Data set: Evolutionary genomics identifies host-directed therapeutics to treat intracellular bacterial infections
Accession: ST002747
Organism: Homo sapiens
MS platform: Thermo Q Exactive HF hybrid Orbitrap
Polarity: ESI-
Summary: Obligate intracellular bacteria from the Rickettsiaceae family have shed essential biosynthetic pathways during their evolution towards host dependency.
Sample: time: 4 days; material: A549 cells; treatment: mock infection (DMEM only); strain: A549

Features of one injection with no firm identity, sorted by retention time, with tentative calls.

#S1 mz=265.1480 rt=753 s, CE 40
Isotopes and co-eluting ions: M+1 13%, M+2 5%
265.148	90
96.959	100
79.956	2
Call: Composition C12H25O4S-; not identified further. A better scan would help confirm this.

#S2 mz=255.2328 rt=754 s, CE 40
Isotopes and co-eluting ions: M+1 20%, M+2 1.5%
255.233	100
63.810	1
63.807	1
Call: Tentative composition C16H31O2-. A better scan would help confirm this.

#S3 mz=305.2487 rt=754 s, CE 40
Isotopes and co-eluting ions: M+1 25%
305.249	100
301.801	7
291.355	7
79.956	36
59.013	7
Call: Tentative composition C20H33O2-. A better scan would help confirm this.

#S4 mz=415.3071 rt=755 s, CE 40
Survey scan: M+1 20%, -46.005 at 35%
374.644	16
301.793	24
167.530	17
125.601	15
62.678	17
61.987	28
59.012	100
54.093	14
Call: Tentative composition C23H43O6-. A better scan would help confirm this. Some main peaks are unassigned, so the spectrum may be mixed.

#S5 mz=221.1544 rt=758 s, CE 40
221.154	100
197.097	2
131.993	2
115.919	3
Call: Tentative composition C14H21O2-. A better scan would help confirm this.

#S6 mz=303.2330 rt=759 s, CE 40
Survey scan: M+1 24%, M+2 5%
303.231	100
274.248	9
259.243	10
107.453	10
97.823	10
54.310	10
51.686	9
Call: Composition C20H31O2-; not identified further. A better scan would help confirm this.

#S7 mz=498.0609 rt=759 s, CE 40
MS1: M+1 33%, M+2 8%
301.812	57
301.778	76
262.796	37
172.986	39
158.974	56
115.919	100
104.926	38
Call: Likely inorganic or metal-containing ion.

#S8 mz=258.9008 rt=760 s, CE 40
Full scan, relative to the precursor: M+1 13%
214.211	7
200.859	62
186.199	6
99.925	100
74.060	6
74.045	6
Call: Likely inorganic or metal-containing ion.

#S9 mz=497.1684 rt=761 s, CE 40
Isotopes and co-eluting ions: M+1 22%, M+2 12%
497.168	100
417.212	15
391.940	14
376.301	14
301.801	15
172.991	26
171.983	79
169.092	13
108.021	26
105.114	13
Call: Ion C24H33O7S2-, likely [M-H]- of C24H34O7S2; structure open. Likely class: Benzene and substituted derivatives. A better scan would help confirm this.
Chance of each structure for C24H34O7S2 [M-H]-: 4-dodecyl-2-(4-sulfophenoxy)benzenesulfonic acid, CCCCCCCCCCCCc1ccc(S(=O)(=O)O)c(Oc2ccc(S(=O)(=O)O)cc2)c1: 20% | 2-dodecyl-4-(4-sulfophenoxy)benzenesulfonic acid, CCCCCCCCCCCCc1cc(Oc2ccc(S(=O)(=O)O)cc2)ccc1S(=O)(=O)O: 6% | 2-dodecyl-6-(4-sulfophenoxy)benzenesulfonic acid, CCCCCCCCCCCCc1cccc(Oc2ccc(S(=O)(=O)O)cc2)c1S(=O)(=O)O: 6% | 2-dodecyl-3-(2-sulfophenoxy)benzenesulfonic acid, CCCCCCCCCCCCc1c(Oc2ccccc2S(=O)(=O)O)cccc1S(=O)(=O)O: 5% | 5-dodecyl-2-(4-sulfophenoxy)benzenesulfonic acid, CCCCCCCCCCCCc1ccc(Oc2ccc(S(=O)(=O)O)cc2)c(S(=O)(=O)O)c1: 3% | none of these: 60%
Annotated peaks: m/z 497.168 precursor | m/z 172.991 C6H5O4S- | m/z 171.983 C6H4O4S-• | m/z 108.021 C6H4O2-•

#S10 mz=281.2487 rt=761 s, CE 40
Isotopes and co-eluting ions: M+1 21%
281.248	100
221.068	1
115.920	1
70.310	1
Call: Tentative composition C18H33O2-. A better scan would help confirm this.

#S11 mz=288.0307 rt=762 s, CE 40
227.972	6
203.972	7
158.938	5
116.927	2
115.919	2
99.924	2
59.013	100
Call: Candidate ion formulas, none certain: C9H10N3O6S- (59% of fragment height). The spectrum may be mixed.

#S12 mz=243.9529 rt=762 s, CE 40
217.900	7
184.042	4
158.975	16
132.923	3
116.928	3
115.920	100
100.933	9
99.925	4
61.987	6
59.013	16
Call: Likely inorganic or metal-containing ion.

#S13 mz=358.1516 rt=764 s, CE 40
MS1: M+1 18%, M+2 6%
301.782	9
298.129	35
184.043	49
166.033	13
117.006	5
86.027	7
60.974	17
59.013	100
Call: Tentative composition C16H24NO8-.

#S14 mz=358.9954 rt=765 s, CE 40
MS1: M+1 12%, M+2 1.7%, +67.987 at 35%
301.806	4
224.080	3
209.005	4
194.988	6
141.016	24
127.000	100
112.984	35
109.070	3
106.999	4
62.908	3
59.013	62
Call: Probably not a sample metabolite as such: salt cluster ion, C8H9O8F3Na3-.

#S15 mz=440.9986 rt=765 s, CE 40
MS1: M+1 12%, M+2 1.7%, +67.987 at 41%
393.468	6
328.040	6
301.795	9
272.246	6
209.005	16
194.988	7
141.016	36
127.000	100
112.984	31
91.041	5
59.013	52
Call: Probably not a sample metabolite as such: salt cluster ion, C10H12O10F3Na4-.

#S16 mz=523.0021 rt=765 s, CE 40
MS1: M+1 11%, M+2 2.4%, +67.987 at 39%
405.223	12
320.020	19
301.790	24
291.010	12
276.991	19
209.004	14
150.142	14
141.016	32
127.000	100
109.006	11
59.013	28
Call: Probably not a sample metabolite as such: salt cluster ion, C12H15O12F3Na5-. A better scan would help confirm this.

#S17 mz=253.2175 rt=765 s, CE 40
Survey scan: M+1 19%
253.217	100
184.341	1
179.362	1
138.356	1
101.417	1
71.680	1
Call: Tentative composition C16H29O2-. A better scan would help confirm this.

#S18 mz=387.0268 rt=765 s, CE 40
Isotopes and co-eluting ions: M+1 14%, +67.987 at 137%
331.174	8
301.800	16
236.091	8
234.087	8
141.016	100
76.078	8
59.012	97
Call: Probably not a sample metabolite as such: salt cluster ion, C10H15O10Na4-. A better scan would help confirm this.

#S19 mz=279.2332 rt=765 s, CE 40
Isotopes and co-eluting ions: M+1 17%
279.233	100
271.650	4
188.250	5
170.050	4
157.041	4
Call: Tentative composition C18H31O2-. A better scan would help confirm this.

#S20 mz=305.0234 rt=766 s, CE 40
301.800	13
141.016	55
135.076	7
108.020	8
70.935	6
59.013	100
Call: Probably not a sample metabolite as such: salt cluster ion, C8H12O8Na3-. A better scan would help confirm this. The spectrum may be mixed.

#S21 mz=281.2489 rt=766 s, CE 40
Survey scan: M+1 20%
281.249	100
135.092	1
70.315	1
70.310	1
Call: Tentative composition C18H33O2-. A better scan would help confirm this.

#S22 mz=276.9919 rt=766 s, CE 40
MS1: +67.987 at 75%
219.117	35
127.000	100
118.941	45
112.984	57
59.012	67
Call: Probably not a sample metabolite as such: magnesium adduct ion, MgC15H6O2Cl-.

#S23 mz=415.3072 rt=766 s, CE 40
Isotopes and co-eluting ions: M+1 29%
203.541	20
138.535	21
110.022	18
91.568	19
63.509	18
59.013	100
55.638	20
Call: Tentative composition C23H43O6-. A better scan would help confirm this.

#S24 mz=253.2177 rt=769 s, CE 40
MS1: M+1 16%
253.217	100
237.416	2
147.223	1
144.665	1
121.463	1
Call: Tentative composition C16H29O2-. A better scan would help confirm this.

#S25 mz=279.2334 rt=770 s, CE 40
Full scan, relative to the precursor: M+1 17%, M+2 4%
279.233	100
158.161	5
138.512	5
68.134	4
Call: Tentative composition C18H31O2-. A better scan would help confirm this.

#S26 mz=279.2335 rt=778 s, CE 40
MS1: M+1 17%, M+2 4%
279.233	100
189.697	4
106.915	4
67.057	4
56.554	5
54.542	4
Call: Tentative composition C18H31O2-. A better scan would help confirm this.

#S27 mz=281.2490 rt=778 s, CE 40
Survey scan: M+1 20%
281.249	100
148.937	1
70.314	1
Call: Tentative composition C18H33O2-. A better scan would help confirm this.

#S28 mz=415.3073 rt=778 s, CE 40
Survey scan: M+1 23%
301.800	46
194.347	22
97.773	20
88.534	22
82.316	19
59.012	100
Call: Tentative composition C23H43O6-. A better scan would help confirm this. Some main peaks are unassigned, so the spectrum may be mixed.

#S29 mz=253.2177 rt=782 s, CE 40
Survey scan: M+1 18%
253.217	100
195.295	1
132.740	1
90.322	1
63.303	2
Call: Tentative composition C16H29O2-. A better scan would help confirm this.
